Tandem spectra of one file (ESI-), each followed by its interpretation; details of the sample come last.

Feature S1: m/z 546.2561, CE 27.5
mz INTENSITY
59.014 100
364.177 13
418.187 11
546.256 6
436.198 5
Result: Low-mass fragments fit 59.014 C2H3O2-. No formula scored well. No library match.

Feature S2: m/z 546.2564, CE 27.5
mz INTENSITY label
503.251 100 C24H39O11- (loss of HNCO)
59.014 71 C2H3O2-
71.014 49 C3H3O2-
89.025 46 C3H5O3-
101.025 29 C4H5O3-
61.988 19
149.046 18 C5H9O5-
131.035 16 C5H7O4-
371.209 13 C19H31O7-
73.030 12 C3H5O2-
85.030 12 C4H5O2-
113.024 12 C5H5O3-
87.009 9 C3H3O3-
191.056 8 C7H11O6-
111.009 8 C5H3O3-
504.253 6
161.046 6 C6H9O5-
119.035 5 C4H7O4-
83.014 5 C4H3O2-
107.050 4
123.045 4
143.035 4
99.009 4
125.024 4
233.067 4
529.666 3
179.056 3
546.262 3 C25H40NO12- precursor
Result: Best ion formula, uncertain: C25H40NO12-. (p = 0.78).

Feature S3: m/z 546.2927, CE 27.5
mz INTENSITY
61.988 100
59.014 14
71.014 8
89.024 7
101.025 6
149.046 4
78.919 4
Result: Candidate ion formulas, none certain: C26H44NO11- (92% of fragment height). Under C26H44NO11-: fragments: 149.046 C5H9O5-, 101.025 C4H5O3-, 89.024 C3H5O3-, 71.014 C3H3O2-, 59.014 C2H3O2-. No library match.

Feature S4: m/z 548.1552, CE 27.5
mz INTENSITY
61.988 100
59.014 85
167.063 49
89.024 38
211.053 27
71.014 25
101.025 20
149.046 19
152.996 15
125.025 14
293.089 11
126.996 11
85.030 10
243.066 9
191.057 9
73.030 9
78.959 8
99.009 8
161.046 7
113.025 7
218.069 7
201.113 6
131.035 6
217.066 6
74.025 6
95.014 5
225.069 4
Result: Low-mass fragments fit 131.035 C5H7O4-, 125.025 C6H5O3-, 113.025 C5H5O3-, 101.025 C4H5O3-, 99.009 C4H3O3-, 95.014 C5H3O2-, 89.024 C3H5O3-, 85.030 C4H5O2-, 74.025 C2H4NO2-, 73.030 C3H5O2-, 71.014 C3H3O2-, 59.014 C2H3O2-. Candidate ion formulas, none certain: C22H31NO13P- (100% of fragment height). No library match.

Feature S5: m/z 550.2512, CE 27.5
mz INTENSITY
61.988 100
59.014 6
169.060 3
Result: Low-mass fragments fit 59.014 C2H3O2-. No formula scored well. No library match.

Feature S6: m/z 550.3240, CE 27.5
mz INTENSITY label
57.035 100 C3H5O-
59.014 89 C2H3O2-
99.045 81 C5H7O2-
406.281 40 C20H40NO7-
101.025 32 C4H5O3-
125.025 28 C6H5O3-
71.014 17 C3H3O2-
85.030 10 C4H5O2-
550.319 9 C26H48NO11- precursor
113.025 8 C5H5O3-
388.272 8 C20H38NO6-
61.988 5
73.030 5 C3H5O2-
83.014 5 C4H3O2-
89.025 4 C3H5O3-
270.024 4
Result: Best ion formula, uncertain: C26H48NO11-. (p = 0.51).

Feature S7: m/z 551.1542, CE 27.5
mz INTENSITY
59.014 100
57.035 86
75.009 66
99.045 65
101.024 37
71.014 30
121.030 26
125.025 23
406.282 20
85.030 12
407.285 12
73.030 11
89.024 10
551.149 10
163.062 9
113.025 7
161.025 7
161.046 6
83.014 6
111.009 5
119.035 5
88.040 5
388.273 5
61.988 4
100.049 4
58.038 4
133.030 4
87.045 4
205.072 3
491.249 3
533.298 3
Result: Low-mass fragments fit 125.025 C6H5O3-, 113.025 C5H5O3-, 111.009 C5H3O3-, 101.024 C4H5O3-, 99.045 C5H7O2-, 89.024 C3H5O3-, 85.030 C4H5O2-, 83.014 C4H3O2-, 75.009 C2H3O3-, 73.030 C3H5O2-, 71.014 C3H3O2-, 59.014 C2H3O2-, 57.035 C3H5O-. Candidate ion formulas, none certain: C22H32O14P- (91% of fragment height); C29H27O11- (91% of fragment height). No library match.

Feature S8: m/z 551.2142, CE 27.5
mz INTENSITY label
359.150 100 C20H23O6-
208.074 25 C11H12O4-•
190.064 21 C11H10O3-•
205.087 17 C12H13O3-
175.040 15 C10H7O3-
191.071 13 C11H11O3-
59.014 9 C2H3O2-
222.090 7
189.056 6 C11H9O3-
152.012 6
360.154 5
71.014 5 C3H3O2-
163.040 5 C9H7O3-
193.051 5 C10H9O4-
121.030 4
207.066 4
89.025 4
101.025 3
176.048 3
Result: Tentatively COc1cc(CC2COC(c3cc(OC)c(OC4OC(CO)C(O)C(O)C4O)c(OC)c3)C2CO)ccc1O or a related isomer (C27H36O12, [M-H]-). (p = 0.51).

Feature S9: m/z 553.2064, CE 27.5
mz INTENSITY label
59.014 100 C2H3O2-
89.024 69 C3H5O3-
149.046 65 C5H9O5-
101.024 54 C4H5O3-
71.014 47 C3H3O2-
553.210 29 C24H38ClO12- precursor
73.030 28 C3H5O2-
61.988 20
99.009 16 C4H3O3-
85.030 16 C4H5O2-
113.024 15 C5H5O3-
152.011 15 C7H4O4-•
131.035 14 C5H7O4-
191.056 13 C7H11O6-
506.268 10
221.067 10 C8H13O7-
251.077 10 C9H15O8-
311.097 9 C11H19O10-
108.022 9
119.035 9 C4H7O4-
88.988 9 C2HO4-
57.034 8 C3H5O-
83.014 7 C4H3O2-
161.046 7 C6H9O5-
103.040 7 C4H7O3-
421.244 7 C20H37O9-
99.045 6 C5H7O2-
293.087 6 C11H17O9-
357.047 6
75.009 6 C2H3O3-
72.993 5 C2HO3-
87.009 5 C3H3O3-
507.275 5
125.025 5 C6H5O3-
111.009 5 C5H3O3-
431.110 5
Result: Best ion formula, uncertain: C24H38ClO12-. (p = 0.77).

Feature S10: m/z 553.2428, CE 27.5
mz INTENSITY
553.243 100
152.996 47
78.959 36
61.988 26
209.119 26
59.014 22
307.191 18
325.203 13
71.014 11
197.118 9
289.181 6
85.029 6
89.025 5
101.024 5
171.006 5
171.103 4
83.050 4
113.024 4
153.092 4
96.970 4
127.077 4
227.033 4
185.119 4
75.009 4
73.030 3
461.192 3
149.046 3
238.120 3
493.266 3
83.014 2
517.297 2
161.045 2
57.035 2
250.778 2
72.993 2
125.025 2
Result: Low-mass fragments fit 149.046 C5H9O5-, 127.077 C7H11O2-, 113.024 C5H5O3-, 101.024 C4H5O3-, 89.025 C3H5O3-, 85.029 C4H5O2-, 83.050 C5H7O-, 75.009 C2H3O3-, 73.030 C3H5O2-, 71.014 C3H3O2-, 59.014 C2H3O2-. Candidate ion formulas, none certain: C25H38N4O8P- (100% of fragment height). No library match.

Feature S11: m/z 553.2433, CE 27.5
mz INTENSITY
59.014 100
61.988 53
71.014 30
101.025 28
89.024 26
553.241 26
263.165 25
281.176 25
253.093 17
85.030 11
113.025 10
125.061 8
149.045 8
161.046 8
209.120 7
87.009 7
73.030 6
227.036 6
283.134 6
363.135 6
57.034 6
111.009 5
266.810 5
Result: Low-mass fragments fit 125.061 C7H9O2-, 113.025 C5H5O3-, 111.009 C5H3O3-, 101.025 C4H5O3-, 89.024 C3H5O3-, 87.009 C3H3O3-, 85.030 C4H5O2-, 73.030 C3H5O2-, 71.014 C3H3O2-, 59.014 C2H3O2-, 57.034 C3H5O-. Candidate ion formulas, none certain: C25H38N4O8P- (100% of fragment height). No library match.

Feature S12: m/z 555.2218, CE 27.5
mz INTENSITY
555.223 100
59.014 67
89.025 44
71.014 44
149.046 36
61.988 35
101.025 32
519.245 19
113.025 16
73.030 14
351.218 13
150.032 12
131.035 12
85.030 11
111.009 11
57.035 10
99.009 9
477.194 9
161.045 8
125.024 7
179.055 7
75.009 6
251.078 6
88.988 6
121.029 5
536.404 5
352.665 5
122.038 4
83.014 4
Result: Mass differences fit HCl to 519.245. Low-mass fragments fit 113.025 C5H5O3-, 111.009 C5H3O3-, 101.025 C4H5O3-, 99.009 C4H3O3-, 89.025 C3H5O3-, 85.030 C4H5O2-, 83.014 C4H3O2-, 75.009 C2H3O3-, 73.030 C3H5O2-, 71.014 C3H3O2-, 59.014 C2H3O2-, 57.035 C3H5O-. No formula scored well. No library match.

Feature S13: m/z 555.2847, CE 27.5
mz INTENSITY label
555.285 100 C25H47O11S- precursor
80.965 60 HO3S-
94.981 13 CH3O3S-
225.007 12 C6H9O7S-
164.986 10 C4H5O5S-
79.957 9
71.014 6 C3H3O2-
148.992 5 C4H5O4S-
78.986 5 CH3O2S-
152.987 5 C3H5O5S-
134.976 4 C3H3O4S-
122.976 4 C2H3O4S-
106.981 3 C2H3O3S-
87.009 3 C3H3O3-
125.025 3 C6H5O3-
299.043 3 C9H15O9S-
85.029 2 C4H5O2-
206.997 2 C6H7O6S-
101.024 2
Result: A weak lead: SQMG 16:0, C25H48O11S, [M-H]-. (p = 0.62).

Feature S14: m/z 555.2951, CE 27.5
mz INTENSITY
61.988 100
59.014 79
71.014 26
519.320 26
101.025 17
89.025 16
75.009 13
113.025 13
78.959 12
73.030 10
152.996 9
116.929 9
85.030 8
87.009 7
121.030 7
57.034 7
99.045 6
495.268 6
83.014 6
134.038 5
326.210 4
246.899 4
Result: Mass differences fit HCl to 519.320. Low-mass fragments fit 113.025 C5H5O3-, 101.025 C4H5O3-, 99.045 C5H7O2-, 89.025 C3H5O3-, 87.009 C3H3O3-, 85.030 C4H5O2-, 83.014 C4H3O2-, 75.009 C2H3O3-, 73.030 C3H5O2-, 71.014 C3H3O2-, 59.014 C2H3O2-, 57.034 C3H5O-. No formula scored well. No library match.

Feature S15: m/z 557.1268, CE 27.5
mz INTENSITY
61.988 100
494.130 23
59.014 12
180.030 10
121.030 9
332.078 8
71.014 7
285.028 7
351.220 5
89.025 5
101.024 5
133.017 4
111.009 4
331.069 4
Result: Low-mass fragments fit 71.014 C3H3O2-, 59.014 C2H3O2-. Candidate ion formulas, none certain: C22H25N2O15- (93% of fragment height). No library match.

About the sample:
Species named by the depositors: Aconitum carmichaelii
Mass spectrometer: Q Exactive
Title: Reference metabolome of Aconitum carmichaelii, several tissues, redundant spectra removed
